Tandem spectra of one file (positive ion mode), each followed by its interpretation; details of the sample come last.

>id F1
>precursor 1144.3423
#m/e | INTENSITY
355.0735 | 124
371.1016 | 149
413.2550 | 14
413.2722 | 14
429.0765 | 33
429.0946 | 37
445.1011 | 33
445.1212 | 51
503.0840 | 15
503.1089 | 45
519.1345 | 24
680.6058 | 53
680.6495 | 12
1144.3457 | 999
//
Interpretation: Likely siloxane background ion. Retention time: 9.4 min.

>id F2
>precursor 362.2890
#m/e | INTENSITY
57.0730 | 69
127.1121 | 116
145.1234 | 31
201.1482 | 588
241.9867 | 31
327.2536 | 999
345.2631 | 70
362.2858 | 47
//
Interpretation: Ion C19H40NO5+, likely [M+NH4]+ of C19H36O5; structure open. Retention time: 8.5 min.

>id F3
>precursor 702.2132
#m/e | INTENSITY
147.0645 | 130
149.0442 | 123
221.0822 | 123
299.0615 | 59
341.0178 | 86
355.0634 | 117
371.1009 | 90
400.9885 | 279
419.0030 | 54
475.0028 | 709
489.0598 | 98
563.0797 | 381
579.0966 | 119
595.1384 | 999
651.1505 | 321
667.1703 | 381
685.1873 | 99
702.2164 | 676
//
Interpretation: Unassigned. Retention time: 6.7 min.

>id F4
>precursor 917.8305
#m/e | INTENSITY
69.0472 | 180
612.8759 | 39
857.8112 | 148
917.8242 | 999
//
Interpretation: Best ion formula, uncertain: C58H110NO6+. The selected precursor is its M+1 isotope peak. Retention time: 11.0 min.

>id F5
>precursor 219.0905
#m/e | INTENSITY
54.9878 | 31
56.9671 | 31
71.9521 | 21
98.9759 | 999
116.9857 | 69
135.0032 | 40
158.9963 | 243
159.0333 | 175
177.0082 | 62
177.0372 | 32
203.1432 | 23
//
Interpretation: Likely metal adduct ion. Retention time: 8.5 min.

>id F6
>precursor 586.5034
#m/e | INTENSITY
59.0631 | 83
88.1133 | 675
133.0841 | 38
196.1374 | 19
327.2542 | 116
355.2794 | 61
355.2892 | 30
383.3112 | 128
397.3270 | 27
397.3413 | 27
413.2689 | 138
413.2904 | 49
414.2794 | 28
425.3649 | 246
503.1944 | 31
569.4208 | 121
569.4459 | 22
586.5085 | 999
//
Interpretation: Ion formula C34H68NO6+; adduct and structure open. A better scan would help confirm this. Retention time: 6.0 min.

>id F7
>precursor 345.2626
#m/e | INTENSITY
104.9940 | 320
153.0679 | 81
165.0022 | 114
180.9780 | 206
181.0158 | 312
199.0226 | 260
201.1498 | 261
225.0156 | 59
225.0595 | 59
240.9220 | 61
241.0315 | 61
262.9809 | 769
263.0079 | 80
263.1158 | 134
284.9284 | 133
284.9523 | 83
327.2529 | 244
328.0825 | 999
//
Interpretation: Best ion formula, uncertain: C19H37O5+. Some main peaks are unassigned, so the spectrum may be mixed. Retention time: 11.2 min.

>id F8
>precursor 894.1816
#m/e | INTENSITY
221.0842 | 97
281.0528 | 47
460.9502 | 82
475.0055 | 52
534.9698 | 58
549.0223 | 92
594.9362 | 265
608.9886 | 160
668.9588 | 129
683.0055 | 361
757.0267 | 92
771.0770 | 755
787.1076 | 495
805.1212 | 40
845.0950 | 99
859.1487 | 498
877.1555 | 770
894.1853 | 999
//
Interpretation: Mass differences fit NH3 to 877.1555, H2O + NH3 to 859.1487. Retention time: 7.4 min.

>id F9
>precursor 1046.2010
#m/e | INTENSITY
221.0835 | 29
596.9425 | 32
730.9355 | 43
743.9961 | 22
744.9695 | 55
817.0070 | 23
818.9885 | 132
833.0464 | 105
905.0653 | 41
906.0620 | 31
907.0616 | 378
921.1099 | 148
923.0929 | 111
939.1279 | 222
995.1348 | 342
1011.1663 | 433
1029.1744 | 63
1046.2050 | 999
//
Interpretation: Mass differences fit NH3 to 1029.1744, H2O + NH3 to 1011.1663. Retention time: 7.6 min.

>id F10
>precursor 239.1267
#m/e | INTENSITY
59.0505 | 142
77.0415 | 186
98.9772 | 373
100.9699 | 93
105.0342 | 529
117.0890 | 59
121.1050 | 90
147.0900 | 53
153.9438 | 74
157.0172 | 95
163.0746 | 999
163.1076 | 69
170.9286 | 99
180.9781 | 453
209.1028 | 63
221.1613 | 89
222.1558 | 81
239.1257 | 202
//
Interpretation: Ion C13H19O4+, likely [M+H]+ of C13H18O4; structure open. Retention time: 4.2 min.
Structure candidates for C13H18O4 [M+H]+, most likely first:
- 1-(2-hydroxypropoxy)propan-2-yl benzoate, CC(O)COCC(C)OC(=O)c1ccccc1 (0.19)
- 1-(1-hydroxypropan-2-yloxy)propan-2-yl benzoate, CC(CO)OCC(C)OC(=O)c1ccccc1 (0.12)
- 2-(2-hydroxypropoxy)propyl benzoate, CC(O)COC(C)COC(=O)c1ccccc1 (0.03)
- not listed (0.66)

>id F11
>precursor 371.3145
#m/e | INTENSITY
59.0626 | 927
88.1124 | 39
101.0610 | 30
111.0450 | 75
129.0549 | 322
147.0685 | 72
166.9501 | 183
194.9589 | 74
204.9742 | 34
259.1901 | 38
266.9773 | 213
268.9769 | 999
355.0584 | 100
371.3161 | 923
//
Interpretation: Best ion formula, uncertain: C22H43O4+. This spectrum alone may not be enough to confirm it. Retention time: 5.1 min.

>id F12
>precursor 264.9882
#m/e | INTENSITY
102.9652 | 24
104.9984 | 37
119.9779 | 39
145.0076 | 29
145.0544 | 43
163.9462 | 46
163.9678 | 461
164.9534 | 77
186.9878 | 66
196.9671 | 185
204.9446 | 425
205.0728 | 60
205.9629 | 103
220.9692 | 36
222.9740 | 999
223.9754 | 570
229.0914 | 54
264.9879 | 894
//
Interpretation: Likely inorganic or metal-containing ion. Retention time: 11.3 min.

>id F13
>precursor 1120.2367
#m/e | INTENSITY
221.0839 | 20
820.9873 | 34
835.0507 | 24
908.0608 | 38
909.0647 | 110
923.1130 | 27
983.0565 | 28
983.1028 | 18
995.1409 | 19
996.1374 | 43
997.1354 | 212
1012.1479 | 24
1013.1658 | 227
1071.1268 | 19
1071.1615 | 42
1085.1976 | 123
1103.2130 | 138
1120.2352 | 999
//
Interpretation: Mass differences fit NH3 to 1103.2130, H2O + NH3 to 1085.1976. Retention time: 8.9 min.

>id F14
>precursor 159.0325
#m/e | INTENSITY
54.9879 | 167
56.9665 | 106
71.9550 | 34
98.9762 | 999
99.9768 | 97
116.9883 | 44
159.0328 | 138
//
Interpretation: Likely inorganic or metal-containing ion. Retention time: 9.6 min.

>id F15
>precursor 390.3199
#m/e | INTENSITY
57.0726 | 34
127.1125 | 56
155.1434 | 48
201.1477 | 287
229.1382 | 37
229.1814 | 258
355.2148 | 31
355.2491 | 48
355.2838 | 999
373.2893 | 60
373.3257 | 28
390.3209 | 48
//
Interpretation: Best ion formula, uncertain: C21H44NO5+. Retention time: 8.9 min.

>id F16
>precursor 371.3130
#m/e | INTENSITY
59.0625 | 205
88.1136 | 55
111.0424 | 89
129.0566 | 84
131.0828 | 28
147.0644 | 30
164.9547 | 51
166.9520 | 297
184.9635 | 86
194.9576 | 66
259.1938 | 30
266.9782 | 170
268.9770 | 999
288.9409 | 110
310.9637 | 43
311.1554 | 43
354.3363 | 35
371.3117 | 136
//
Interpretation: Best ion formula, uncertain: C22H43O4+. This spectrum alone may not be enough to confirm it. Some main peaks are unassigned, so the spectrum may be mixed. Retention time: 9.2 min.

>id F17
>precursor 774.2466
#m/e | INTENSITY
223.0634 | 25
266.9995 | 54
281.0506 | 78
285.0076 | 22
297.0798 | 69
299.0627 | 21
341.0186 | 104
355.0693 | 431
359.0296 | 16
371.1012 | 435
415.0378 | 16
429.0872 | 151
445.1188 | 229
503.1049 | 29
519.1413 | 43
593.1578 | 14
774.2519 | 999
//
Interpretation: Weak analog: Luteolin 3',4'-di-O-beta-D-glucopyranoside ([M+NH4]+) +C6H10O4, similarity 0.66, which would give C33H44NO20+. Retention time: 7.4 min.

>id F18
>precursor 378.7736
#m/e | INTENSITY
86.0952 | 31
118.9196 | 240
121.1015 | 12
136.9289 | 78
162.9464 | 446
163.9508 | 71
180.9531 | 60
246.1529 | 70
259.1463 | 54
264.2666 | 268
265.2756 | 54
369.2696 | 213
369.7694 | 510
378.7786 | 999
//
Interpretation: Likely inorganic or metal-containing ion. Retention time: 6.2 min.

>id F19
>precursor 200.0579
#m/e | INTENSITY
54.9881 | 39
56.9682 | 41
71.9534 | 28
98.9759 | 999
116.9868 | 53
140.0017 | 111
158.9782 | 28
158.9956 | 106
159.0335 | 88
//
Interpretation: Probably not a sample metabolite as such: calcium adduct ion, CaC7H14NO3+. Retention time: 5.3 min.

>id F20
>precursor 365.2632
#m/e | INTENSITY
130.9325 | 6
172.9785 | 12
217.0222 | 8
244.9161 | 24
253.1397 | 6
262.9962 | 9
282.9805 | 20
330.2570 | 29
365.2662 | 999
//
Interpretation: Best ion formula, uncertain: C20H38NaO4+. This ion alone may not settle the call. Retention time: 3.7 min.

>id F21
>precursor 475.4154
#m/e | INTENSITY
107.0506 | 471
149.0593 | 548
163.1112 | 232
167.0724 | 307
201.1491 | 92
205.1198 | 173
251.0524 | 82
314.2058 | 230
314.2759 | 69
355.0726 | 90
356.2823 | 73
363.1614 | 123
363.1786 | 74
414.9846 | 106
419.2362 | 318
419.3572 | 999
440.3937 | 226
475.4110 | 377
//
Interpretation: Best ion formula, uncertain: C31H55O3+. A better scan would help confirm this. Some main peaks are unassigned, so the spectrum may be mixed. Retention time: 8.3 min.

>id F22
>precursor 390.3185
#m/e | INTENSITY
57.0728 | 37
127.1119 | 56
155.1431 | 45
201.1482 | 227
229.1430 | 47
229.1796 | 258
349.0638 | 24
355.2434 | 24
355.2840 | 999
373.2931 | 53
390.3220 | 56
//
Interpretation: Best ion formula, uncertain: C21H44NO5+. Retention time: 6.0 min.

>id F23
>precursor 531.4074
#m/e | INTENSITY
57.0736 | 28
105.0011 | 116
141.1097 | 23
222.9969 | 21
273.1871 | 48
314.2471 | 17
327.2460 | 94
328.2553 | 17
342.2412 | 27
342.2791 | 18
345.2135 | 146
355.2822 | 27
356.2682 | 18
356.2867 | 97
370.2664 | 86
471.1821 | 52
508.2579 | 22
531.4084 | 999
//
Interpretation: Best ion formula, uncertain: C30H59O5S+. A better scan would help confirm this. Retention time: 5.9 min.

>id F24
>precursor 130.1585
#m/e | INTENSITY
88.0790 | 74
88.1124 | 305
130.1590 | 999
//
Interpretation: Best ion formula, uncertain: C8H20N+. Retention time: 7.0 min.

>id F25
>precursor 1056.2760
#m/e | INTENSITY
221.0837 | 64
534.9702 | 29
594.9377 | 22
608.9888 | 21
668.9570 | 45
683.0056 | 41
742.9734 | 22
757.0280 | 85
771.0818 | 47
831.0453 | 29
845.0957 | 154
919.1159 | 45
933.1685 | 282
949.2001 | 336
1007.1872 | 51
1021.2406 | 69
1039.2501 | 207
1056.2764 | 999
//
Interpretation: Mass differences fit NH3 to 1039.2501, H2O + NH3 to 1021.2406. Retention time: 9.2 min.

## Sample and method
Run details: material: lipid standards; method: positive mode; run type: standard
Project: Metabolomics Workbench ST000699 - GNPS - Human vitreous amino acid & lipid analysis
